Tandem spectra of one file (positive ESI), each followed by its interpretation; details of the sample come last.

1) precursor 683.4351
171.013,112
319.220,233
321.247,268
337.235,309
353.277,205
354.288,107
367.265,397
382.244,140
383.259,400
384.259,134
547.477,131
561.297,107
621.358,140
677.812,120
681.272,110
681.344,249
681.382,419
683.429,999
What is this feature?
Best ion formula, uncertain: C35H64NaO11+. This ion alone may not settle the call. Elutes at 382 s.

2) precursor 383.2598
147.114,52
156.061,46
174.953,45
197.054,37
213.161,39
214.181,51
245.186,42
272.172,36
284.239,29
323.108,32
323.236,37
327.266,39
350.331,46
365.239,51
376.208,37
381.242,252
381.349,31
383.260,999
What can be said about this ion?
Best ion formula, uncertain: C25H35O3+. May be an in-source fragment. Elutes at 383 s.

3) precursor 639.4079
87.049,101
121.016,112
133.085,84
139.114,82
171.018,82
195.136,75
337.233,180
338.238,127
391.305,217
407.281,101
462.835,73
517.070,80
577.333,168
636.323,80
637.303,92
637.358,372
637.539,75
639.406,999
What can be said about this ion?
Best ion formula, uncertain: C33H60NaO10+. This scan alone may not settle the call. Elutes at 383 s.

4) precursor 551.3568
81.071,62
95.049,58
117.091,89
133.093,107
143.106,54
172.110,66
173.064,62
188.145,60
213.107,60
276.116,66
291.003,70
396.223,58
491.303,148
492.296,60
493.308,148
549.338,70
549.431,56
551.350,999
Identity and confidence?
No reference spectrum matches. No formula scored well. Fragments with one fitting formula: 117.091 C6H13O2+, 95.049 C6H7O+. Elutes at 384 s.

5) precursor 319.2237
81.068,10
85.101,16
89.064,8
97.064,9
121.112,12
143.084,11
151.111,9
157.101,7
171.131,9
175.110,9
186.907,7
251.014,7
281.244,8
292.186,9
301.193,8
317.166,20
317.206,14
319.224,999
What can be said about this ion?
Best ion formula, uncertain: C18H32NaO3+. This ion alone may not settle the call. Elutes at 385 s.

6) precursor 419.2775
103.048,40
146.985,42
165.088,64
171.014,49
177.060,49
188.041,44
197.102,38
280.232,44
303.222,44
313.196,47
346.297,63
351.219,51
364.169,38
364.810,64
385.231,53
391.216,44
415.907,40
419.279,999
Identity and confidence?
Best ion formula, uncertain: C25H39O5+. This scan alone may not settle the call. Elutes at 385 s.

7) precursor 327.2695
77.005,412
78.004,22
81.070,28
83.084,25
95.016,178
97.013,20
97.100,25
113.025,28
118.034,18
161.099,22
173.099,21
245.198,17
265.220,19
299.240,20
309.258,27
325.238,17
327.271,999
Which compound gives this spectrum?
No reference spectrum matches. No formula scored well. Fragments with one fitting formula: 97.100 C7H13+, 83.084 C6H11+, 81.070 C6H9+. Elutes at 386 s.

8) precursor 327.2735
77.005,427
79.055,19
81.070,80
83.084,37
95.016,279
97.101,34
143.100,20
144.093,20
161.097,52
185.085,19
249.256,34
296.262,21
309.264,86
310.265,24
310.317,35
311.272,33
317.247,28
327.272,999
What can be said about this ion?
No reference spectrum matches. No formula scored well. Fragments with one fitting formula: 97.101 C7H13+, 81.070 C6H9+. Elutes at 387 s.

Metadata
Mass spectrometer: maXis
Study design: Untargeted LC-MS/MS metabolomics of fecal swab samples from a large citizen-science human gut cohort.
Run type: blank
Project: AmericanGut3K dataset
Keywords: Fecal
